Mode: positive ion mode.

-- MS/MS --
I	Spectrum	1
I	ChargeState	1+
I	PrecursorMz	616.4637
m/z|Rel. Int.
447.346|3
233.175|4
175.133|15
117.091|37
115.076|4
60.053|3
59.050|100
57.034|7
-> Likely PPG (10), CC(O)COC(C)COC(C)COC(C)COC(C)COC(C)COC(C)COC(C)COC(C)COC(C)CO (C30H62O11, [M+NH4]+). Likely class: Organooxygen compounds. Retention 211 s.
Structure candidates for C30H62O11 [M+NH4]+, most likely first: PPG (10), CC(O)COC(C)COC(C)COC(C)COC(C)COC(C)COC(C)COC(C)COC(C)COC(C)CO (0.81); CC(O)COC(C)COC(C)COC(C)COC(C)COCC(C)OCC(C)OCC(C)OCC(C)OCC(C)O (0.06); something else (0.13)
Peak formulas, by exact mass: 233.175: C12H25O4+; 175.133: C9H19O3+; 117.091: C6H13O2+; 59.050: C3H7O+; 57.034: C3H5O+

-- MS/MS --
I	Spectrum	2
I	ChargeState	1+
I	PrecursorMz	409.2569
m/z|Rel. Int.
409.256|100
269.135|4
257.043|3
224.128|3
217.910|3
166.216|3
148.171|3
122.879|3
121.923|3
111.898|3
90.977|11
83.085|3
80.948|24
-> Composition C21H38NaO6+; not identified further. Another ion of the same compound would help confirm this. Retention 213 s.

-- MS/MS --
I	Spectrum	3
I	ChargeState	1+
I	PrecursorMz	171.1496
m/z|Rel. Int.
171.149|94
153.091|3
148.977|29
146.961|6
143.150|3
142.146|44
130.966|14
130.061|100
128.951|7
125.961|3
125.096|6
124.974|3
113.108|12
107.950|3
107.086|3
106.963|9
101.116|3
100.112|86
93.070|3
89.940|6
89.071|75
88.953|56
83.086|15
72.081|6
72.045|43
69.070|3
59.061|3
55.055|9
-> Ion C9H19N2O+, likely [M+H]+ of C9H18N2O; structure open. Retention 216 s.
Peak formulas, by exact mass: 171.149: precursor; 125.096: C8H13O+ (loss of CH6N2); 113.108: C6H13N2+ (loss of C3H6O); 100.112: C6H14N+ (loss of C3H5NO); 89.071: C3H9N2O+ (loss of C6H10); 83.086: C6H11+ (loss of C3H8N2O); 72.081: C4H10N+ (loss of C5H9NO); 72.045: C3H6NO+ (loss of C6H13N); 55.055: C4H7+

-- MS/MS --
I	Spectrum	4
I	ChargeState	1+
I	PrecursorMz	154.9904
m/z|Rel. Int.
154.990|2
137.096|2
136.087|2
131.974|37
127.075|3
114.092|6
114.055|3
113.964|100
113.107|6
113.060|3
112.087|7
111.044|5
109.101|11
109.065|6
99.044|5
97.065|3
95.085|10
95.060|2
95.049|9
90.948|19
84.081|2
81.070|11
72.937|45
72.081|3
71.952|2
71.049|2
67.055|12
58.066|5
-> Likely iron adduct ion: FeC4H7N2O+. Retention 217 s.

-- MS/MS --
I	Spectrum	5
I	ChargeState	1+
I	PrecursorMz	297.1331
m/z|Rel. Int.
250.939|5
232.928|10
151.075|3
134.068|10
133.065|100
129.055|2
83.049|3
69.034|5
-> Ion C15H21O6+, likely [M+H]+ of C15H20O6; structure open. Retention 217 s.
Peak formulas, by exact mass: 133.065: C9H9O+; 69.034: C4H5O+

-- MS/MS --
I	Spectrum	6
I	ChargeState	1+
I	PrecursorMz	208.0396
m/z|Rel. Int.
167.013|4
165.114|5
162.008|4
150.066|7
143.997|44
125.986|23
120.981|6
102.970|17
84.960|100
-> Likely calcium adduct ion: CaC7H10N3O2+. Retention 218 s.

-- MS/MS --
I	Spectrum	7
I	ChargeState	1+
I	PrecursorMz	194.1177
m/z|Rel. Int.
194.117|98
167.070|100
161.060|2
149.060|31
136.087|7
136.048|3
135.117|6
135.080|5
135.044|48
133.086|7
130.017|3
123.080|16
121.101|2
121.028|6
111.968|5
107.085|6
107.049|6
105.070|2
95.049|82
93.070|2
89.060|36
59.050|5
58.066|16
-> Ion formula probably C11H16NO2+. Retention 223 s.
Peak formulas, by exact mass: 194.117: precursor; 149.060: C9H9O2+ (loss of C2H7N); 135.117: C10H15+ (loss of CHNO2); 135.080: C9H11O+ (loss of C2H5NO); 135.044: C8H7O2+ (loss of C3H9N); 123.080: C8H11O+ (loss of C3H5NO); 121.028: C7H5O2+ (loss of C4H11N); 107.085: C8H11+ (loss of C3H5NO2); 107.049: C7H7O+ (loss of C4H9NO); 95.049: C6H7O+ (loss of C5H9NO); 59.050: C3H7O+; 58.066: C3H8N+

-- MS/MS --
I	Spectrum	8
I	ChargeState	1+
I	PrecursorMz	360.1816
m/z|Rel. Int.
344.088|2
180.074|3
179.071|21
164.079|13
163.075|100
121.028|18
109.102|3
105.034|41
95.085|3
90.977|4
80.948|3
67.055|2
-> Tentatively Di(propylene glycol) dibenzoate, CC(COCC(C)OC(=O)c1ccccc1)OC(=O)c1ccccc1 (C20H22O5, [M+NH4]+). Retention 224 s.
Structure candidates for C20H22O5 [M+NH4]+, most likely first: Di(propylene glycol) dibenzoate, CC(COCC(C)OC(=O)c1ccccc1)OC(=O)c1ccccc1 (0.61); 2-(2-benzoyloxypropoxy)propyl benzoate, CC(COC(=O)c1ccccc1)OCC(C)OC(=O)c1ccccc1 (0.14); 2-(1-benzoyloxypropan-2-yloxy)propyl benzoate, CC(COC(=O)c1ccccc1)OC(C)COC(=O)c1ccccc1 (0.06); 3-(3-benzoyloxypropoxy)propyl benzoate, O=C(OCCCOCCCOC(=O)c1ccccc1)c1ccccc1 (0.04); something else (0.15)
Peak formulas, by exact mass: 179.071: C10H11O3+; 163.075: C10H11O2+; 121.028: C7H5O2+; 105.034: C7H5O+

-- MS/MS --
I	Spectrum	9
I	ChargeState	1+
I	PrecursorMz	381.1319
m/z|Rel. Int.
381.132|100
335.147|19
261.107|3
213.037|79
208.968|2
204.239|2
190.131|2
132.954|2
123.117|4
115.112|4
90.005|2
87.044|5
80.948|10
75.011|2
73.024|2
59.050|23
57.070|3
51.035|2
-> Ion formula probably C20H22NaO6+. Retention 225 s.
Peak formulas, by exact mass: 381.132: precursor; 213.037: C7H10NaO6+; 123.117: C9H15+; 115.112: C7H15O+; 87.044: C4H7O2+; 59.050: C3H7O+

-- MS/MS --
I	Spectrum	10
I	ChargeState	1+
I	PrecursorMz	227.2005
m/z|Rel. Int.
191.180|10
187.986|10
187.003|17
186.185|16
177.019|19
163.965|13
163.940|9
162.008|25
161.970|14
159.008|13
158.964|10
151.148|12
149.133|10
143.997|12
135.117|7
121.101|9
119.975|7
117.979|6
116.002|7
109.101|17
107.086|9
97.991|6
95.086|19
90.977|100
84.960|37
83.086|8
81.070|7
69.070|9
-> Ion C14H27O2+, likely [M+H]+ of C14H26O2; structure open. Much of the strong signal is not assigned to this ion. Retention 225 s.

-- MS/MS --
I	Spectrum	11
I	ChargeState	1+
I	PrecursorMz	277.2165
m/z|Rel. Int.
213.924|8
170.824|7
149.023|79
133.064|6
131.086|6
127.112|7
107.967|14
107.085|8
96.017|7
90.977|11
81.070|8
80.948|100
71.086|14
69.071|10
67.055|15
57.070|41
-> Composition C18H29O2+; not identified further. This scan alone may not settle the call. Much of the strong signal is not assigned to this ion. Retention 225 s.

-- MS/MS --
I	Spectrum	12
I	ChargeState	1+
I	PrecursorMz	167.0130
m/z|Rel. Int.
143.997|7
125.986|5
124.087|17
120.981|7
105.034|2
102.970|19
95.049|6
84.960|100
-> Reads as inorganic or metal-containing ion. Retention 226 s.

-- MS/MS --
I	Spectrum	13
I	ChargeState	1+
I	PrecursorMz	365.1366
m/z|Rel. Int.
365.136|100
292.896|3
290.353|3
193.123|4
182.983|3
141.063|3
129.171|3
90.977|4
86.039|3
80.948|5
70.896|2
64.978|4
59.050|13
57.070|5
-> Composition C20H22NaO5+; not identified further. Another ion of the same compound would help confirm this. Retention 226 s.

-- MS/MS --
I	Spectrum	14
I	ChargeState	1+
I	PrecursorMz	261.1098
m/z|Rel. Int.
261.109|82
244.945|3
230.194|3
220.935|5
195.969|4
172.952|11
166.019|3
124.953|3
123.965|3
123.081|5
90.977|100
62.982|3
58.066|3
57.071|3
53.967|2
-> Reads as inorganic or metal-containing ion. Retention 227 s.

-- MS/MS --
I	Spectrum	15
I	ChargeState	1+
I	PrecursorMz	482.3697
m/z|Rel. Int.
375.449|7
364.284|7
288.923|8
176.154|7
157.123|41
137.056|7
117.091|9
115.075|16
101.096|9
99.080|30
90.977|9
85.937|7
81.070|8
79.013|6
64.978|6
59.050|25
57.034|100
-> Ion C24H52NO8+, likely [M+NH4]+ of C24H48O8; structure open. Likely class: Organooxygen compounds. Retention 227 s.
Structure candidates for C24H48O8 [M+NH4]+, most likely first: C=CCOCC(C)OCC(C)OCC(C)OCC(C)OCC(C)OCC(C)OCC(C)O (in silico) (0.22); something else (0.78)
Peak formulas, by exact mass: 364.284: C22H38NO3+; 157.123: C9H17O2+; 117.091: C6H13O2+; 115.075: C6H11O2+; 101.096: C6H13O+; 99.080: C6H11O+; 81.070: C6H9+; 59.050: C3H7O+; 57.034: C3H5O+

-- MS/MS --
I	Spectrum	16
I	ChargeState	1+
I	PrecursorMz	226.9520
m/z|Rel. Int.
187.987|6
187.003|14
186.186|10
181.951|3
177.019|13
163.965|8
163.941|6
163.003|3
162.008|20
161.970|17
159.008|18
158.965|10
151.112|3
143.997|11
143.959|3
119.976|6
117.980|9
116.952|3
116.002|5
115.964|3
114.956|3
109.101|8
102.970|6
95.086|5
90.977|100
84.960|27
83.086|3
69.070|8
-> Likely salt cluster ion: C3HO4F3Na3+. Retention 228 s.

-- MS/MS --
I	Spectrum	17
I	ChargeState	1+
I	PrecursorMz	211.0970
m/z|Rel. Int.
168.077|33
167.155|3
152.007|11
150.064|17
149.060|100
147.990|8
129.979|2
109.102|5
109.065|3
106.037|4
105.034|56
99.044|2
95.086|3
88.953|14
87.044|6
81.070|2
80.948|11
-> Likely 2-(2-Hydroxyethoxy)ethyl benzoate, O=C(OCCOCCO)c1ccccc1 (C11H14O4, [M+H]+). Retention 228 s.
Structure candidates for C11H14O4 [M+H]+, most likely first: 2-(2-Hydroxyethoxy)ethyl benzoate, O=C(OCCOCCO)c1ccccc1 (0.72); something else (0.28)
Peak formulas, by exact mass: 149.060: C9H9O2+ (piece *CCOC(=O)c1ccccc1); 109.102: C8H13+; 105.034: C7H5O+ benzoyl; 87.044: C4H7O2+

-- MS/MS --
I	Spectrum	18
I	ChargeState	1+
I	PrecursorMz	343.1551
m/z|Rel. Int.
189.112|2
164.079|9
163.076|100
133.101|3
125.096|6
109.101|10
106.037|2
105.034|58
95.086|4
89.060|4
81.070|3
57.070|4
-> Tentatively Di(propylene glycol) dibenzoate, CC(COCC(C)OC(=O)c1ccccc1)OC(=O)c1ccccc1 (C20H22O5, [M+H]+). Likely class: Benzene and substituted derivatives. Retention 229 s.
Structure candidates for C20H22O5 [M+H]+, most likely first: Di(propylene glycol) dibenzoate, CC(COCC(C)OC(=O)c1ccccc1)OC(=O)c1ccccc1 (0.59); 2-(2-benzoyloxypropoxy)propyl benzoate, CC(COC(=O)c1ccccc1)OCC(C)OC(=O)c1ccccc1 (0.11); 3-(3-benzoyloxypropoxy)propyl benzoate, O=C(OCCCOCCCOC(=O)c1ccccc1)c1ccccc1 (0.10); 2-(1-benzoyloxypropan-2-yloxy)propyl benzoate, CC(COC(=O)c1ccccc1)OC(C)COC(=O)c1ccccc1 (0.09); something else (0.11)
Peak formulas, by exact mass: 163.076: C10H11O2+; 125.096: C8H13O+; 109.101: C8H13+; 105.034: C7H5O+; 95.086: C7H11+; 57.070: C4H9+

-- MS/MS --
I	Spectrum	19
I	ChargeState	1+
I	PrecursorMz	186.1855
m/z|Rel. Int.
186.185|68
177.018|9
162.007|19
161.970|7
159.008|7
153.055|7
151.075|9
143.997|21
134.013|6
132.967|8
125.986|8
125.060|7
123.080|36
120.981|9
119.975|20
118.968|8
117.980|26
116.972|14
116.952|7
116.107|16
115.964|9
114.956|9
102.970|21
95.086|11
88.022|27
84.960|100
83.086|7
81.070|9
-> Ion C11H24NO+, likely [M+H]+ of C11H23NO; structure open. Much of the strong signal is not assigned to this ion. Retention 229 s.

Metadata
Acquired on: Q Exactive
Run type: blank
Method: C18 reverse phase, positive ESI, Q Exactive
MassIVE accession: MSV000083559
